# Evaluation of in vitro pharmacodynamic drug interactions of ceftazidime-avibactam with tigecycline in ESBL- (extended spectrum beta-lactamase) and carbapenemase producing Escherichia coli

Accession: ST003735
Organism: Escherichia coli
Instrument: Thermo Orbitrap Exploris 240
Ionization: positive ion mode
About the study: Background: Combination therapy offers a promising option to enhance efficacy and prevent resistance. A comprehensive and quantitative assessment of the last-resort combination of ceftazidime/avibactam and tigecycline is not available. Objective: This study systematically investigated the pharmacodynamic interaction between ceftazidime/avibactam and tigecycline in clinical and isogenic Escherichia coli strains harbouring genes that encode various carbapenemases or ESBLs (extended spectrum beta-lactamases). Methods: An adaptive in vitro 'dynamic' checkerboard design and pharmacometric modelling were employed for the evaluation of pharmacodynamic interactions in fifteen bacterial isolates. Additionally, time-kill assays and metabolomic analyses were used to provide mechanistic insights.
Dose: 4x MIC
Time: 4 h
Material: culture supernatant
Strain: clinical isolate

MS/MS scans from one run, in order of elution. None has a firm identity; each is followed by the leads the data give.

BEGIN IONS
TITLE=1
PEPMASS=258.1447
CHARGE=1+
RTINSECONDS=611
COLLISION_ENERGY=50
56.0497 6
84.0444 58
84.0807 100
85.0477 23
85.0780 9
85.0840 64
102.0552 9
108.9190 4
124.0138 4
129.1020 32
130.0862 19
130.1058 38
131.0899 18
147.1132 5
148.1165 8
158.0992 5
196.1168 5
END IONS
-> Best ion formula, uncertain: C11H20N3O4+. Possibly formed in the source.
Peak assignments: 147.1132 C6H15N2O2+; 130.0862 C6H12NO2+; 129.1020 C6H13N2O+; 124.0138 C4H2N3O2+; 102.0552 C4H8NO2+; 84.0807 C5H10N+; 84.0444 C4H6NO+; 56.0497 C3H6N+

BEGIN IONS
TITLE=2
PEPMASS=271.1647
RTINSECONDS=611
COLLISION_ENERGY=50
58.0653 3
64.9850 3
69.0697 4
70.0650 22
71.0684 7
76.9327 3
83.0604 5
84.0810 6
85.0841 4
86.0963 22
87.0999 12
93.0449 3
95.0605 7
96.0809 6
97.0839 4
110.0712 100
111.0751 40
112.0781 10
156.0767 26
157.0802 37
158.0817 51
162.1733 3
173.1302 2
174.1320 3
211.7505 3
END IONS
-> Small ions: 110.0712 C5H8N3+, 96.0809 C6H10N+, 95.0605 C5H7N2+, 86.0963 C5H12N+, 84.0810 C5H10N+, 83.0604 C4H7N2+, 70.0650 C4H8N+. The spectrum may be mixed.

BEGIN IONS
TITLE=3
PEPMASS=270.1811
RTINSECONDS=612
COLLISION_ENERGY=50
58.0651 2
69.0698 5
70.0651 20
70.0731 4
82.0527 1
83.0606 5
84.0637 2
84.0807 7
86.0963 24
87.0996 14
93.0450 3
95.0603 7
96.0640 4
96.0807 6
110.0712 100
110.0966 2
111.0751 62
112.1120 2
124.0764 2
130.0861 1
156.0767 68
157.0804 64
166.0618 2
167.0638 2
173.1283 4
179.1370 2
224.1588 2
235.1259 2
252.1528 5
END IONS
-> Ion formula C13H24N3O3+; adduct and structure open. Class: Carboxylic acids and derivatives. This scan alone may not settle the call. The spectrum may be mixed.
Peak assignments: 173.1283 C8H17N2O2+ (loss of C5H7NO); 156.0767 C6H10N3O2+; 110.0712 C5H8N3+; 96.0807 C6H10N+; 95.0603 C5H7N2+; 86.0963 C5H12N+; 84.0807 C5H10N+; 83.0606 C4H7N2+; 70.0651 C4H8N+; 69.0698 C5H9+

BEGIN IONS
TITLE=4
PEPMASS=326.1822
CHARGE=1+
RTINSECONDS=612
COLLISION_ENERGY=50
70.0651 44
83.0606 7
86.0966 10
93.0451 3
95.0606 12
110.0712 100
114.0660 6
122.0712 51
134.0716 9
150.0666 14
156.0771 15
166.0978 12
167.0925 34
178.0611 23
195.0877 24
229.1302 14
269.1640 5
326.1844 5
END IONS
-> Tentatively CCC(C)C(NC(=O)C(Cc1cnc[nH]1)NC(=O)CN)C(=O)O or a related isomer (C14H23N5O4, [M+H]+). Class: Polypeptides.
Peak assignments: 326.1844 precursor; 229.1302 C9H17N4O3+ (loss of C5H7NO); 195.0877 C8H11N4O2+; 178.0611 C8H8N3O2+; 167.0925 C7H11N4O+; 166.0978 C8H12N3O+; 156.0771 C6H10N3O2+; 150.0666 C7H8N3O+; 134.0716 C7H8N3+; 122.0712 C6H8N3+; 114.0660 C4H8N3O+; 110.0712 C5H8N3+; 95.0606 C5H7N2+; 86.0966 C5H12N+; 83.0606 C4H7N2+; 70.0651 C4H8N+
Ranked candidates for C14H23N5O4 [M+H]+: CC(C)CC(NC(=O)C(Cc1cnc[nH]1)NC(=O)CN)C(=O)O: 0.11; CCC(C)C(NC(=O)C(Cc1cnc[nH]1)NC(=O)CN)C(=O)O: 0.07; not listed: 0.82

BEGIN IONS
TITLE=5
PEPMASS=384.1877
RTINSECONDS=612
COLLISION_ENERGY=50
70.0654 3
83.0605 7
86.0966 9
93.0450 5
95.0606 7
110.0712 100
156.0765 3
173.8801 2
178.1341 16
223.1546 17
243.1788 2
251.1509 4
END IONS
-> Tentatively CC(C)CC(NC(=O)C(N)Cc1cnc[nH]1)C(=O)NC(CC(=O)O)C(=O)O or a related isomer (C16H25N5O6, [M+H]+). Class: Polypeptides.
Peak assignments: 178.1341 C10H16N3+; 110.0712 C5H8N3+; 95.0606 C5H7N2+; 93.0450 C5H5N2+; 86.0966 C5H12N+; 83.0605 C4H7N2+
Ranked candidates for C16H25N5O6 [M+H]+: CC(C)CC(NC(=O)C(N)Cc1cnc[nH]1)C(=O)NC(CC(=O)O)C(=O)O: 0.11; CCC(C)C(NC(=O)C(N)Cc1cnc[nH]1)C(=O)NC(CC(=O)O)C(=O)O: 0.06; not listed: 0.83

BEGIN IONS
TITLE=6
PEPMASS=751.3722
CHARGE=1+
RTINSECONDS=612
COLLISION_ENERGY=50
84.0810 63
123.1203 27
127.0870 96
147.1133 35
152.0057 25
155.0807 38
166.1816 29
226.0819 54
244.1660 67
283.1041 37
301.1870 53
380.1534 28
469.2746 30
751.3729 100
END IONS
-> Best ion formula, uncertain: C32H51N10O11+.
Peak assignments: 751.3729 precursor; 469.2746 C20H41N2O10+; 380.1534 C13H24N4O9+•; 301.1870 C13H25N4O4+; 244.1660 C11H22N3O3+; 226.0819 C9H12N3O4+; 155.0807 C7H11N2O2+; 147.1133 C6H15N2O2+; 127.0870 C6H11N2O+; 84.0810 C5H10N+

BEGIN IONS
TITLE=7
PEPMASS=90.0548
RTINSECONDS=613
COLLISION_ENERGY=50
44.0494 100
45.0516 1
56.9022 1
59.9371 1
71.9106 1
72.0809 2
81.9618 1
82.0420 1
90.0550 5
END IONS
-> [M+H]+ of C3H7NO2; best candidate, uncertain: Alanine, CC(N)C(=O)O.
Peak assignments: 90.0550 precursor; 44.0494 C2H6N+ (loss of CH2O2)
Ranked candidates for C3H7NO2 [M+H]+: Alanine, CC(N)C(=O)O: 0.51; Sarcosine, CNCC(=O)O: 0.13; not listed: 0.36

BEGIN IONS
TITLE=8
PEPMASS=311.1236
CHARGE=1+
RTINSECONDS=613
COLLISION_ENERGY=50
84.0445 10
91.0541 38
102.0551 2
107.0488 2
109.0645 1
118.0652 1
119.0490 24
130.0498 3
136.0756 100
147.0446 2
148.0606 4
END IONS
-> Likely tyrosylglutamic acid, NC(Cc1ccc(O)cc1)C(=O)NC(CCC(=O)O)C(=O)O or a close isomer (C14H18N2O6, [M+H]+). Class: Carboxylic acids and derivatives.
Peak assignments: 136.0756 C8H10NO+; 119.0490 C8H7O+; 91.0541 C7H7+; 84.0445 C4H6NO+
Ranked candidates for C14H18N2O6 [M+H]+: tyrosylglutamic acid, NC(Cc1ccc(O)cc1)C(=O)NC(CCC(=O)O)C(=O)O: 0.77; not listed: 0.23

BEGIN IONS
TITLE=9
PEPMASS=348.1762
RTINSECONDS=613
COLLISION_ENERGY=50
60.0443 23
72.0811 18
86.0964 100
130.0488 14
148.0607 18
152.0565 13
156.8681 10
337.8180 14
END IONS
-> Ion C14H26N3O7+, likely [M+H]+ of C14H25N3O7; structure open. Class: Polypeptides.
Peak assignments: 148.0607 C5H10NO4+; 130.0488 C5H8NO3+; 86.0964 C5H12N+; 72.0811 C4H10N+; 60.0443 C2H6NO+
Ranked candidates for C14H25N3O7 [M+H]+: Leu-Ser-Glu, CC(C)CC(N)C(=O)NC(CO)C(=O)NC(CCC(=O)O)C(=O)O: 0.13; Ile-Ser-Glu, CCC(C)C(N)C(=O)NC(CO)C(=O)NC(CCC(=O)O)C(=O)O: 0.05; not listed: 0.82

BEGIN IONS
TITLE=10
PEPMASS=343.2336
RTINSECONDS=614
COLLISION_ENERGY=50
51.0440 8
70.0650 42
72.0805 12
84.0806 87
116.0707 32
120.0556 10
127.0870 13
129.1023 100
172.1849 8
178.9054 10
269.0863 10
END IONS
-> Tentatively Lys-Val-Pro, CC(C)C(NC(=O)C(N)CCCCN)C(=O)N1CCCC1C(=O)O or a related isomer (C16H30N4O4, [M+H]+). Class: Carboxylic acids and derivatives.
Peak assignments: 129.1023 C6H13N2O+; 127.0870 C6H11N2O+; 120.0556 C6H6N3+; 116.0707 C5H10NO2+; 84.0806 C5H10N+; 72.0805 C4H10N+; 70.0650 C4H8N+
Ranked candidates for C16H30N4O4 [M+H]+: Lys-Val-Pro, CC(C)C(NC(=O)C(N)CCCCN)C(=O)N1CCCC1C(=O)O: 0.38; Val-Lys-Pro, CC(C)C(N)C(=O)NC(CCCCN)C(=O)N1CCCC1C(=O)O: 0.03; not listed: 0.59

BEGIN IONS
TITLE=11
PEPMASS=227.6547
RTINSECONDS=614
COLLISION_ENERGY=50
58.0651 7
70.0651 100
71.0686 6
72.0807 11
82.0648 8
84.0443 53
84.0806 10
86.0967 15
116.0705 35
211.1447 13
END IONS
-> Unknown.

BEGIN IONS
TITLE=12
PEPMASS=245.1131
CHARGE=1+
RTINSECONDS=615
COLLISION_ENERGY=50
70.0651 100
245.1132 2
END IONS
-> Ion formula C10H17N2O5+; adduct and structure open. This scan alone may not settle the call.
Peak assignments: 245.1132 precursor; 70.0651 C4H8N+
Ranked candidates for C10H16N2O5 [M+H]+: Prolylglutamic acid, O=C(O)CCC(NC(=O)C1CCCN1)C(=O)O: 0.30; not listed: 0.70

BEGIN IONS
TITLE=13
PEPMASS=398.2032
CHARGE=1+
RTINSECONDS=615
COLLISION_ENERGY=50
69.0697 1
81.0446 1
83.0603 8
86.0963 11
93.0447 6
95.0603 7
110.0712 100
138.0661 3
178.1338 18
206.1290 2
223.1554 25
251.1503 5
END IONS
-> Tentatively CCC(C)C(NC(=O)C(N)Cc1cnc[nH]1)C(=O)NC(CCC(=O)O)C(=O)O or a related isomer (C17H27N5O6, [M+H]+). Class: Polypeptides.
Peak assignments: 251.1503 C12H19N4O2+; 223.1554 C11H19N4O+; 178.1338 C10H16N3+; 110.0712 C5H8N3+; 95.0603 C5H7N2+; 93.0447 C5H5N2+; 86.0963 C5H12N+; 83.0603 C4H7N2+
Ranked candidates for C17H27N5O6 [M+H]+: CCC(C)C(NC(=O)C(N)Cc1cnc[nH]1)C(=O)NC(CCC(=O)O)C(=O)O: 0.40; CC(C)CC(NC(=O)C(N)Cc1cnc[nH]1)C(=O)NC(CCC(=O)O)C(=O)O: 0.08; not listed: 0.52

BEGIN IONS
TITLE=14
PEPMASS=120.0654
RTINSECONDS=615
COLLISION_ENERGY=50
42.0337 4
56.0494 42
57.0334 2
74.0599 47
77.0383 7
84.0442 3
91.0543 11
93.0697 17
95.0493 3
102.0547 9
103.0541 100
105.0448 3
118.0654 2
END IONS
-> Ion formula C4H10NO3+; adduct and structure open.

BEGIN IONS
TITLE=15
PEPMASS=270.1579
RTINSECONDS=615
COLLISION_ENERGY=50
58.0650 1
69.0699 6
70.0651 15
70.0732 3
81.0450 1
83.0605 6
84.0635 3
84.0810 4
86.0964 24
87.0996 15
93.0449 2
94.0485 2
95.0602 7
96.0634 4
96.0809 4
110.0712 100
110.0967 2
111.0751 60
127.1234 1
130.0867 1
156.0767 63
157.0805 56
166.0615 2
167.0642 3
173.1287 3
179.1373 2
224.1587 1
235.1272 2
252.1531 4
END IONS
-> Small ions: 156.0767 C6H10N3O2+, 110.0712 C5H8N3+, 95.0602 C5H7N2+, 86.0964 C5H12N+, 83.0605 C4H7N2+, 70.0651 C4H8N+, 69.0699 C5H9+. The spectrum may be mixed.

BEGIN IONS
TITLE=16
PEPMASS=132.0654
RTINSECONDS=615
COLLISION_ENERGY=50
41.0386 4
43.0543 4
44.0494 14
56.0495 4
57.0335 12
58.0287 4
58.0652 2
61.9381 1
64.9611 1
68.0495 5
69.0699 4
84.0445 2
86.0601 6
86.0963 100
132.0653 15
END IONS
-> Ion formula C5H10NO3+; adduct and structure open. Much of the strong signal is not assigned to this ion. The spectrum may be mixed.
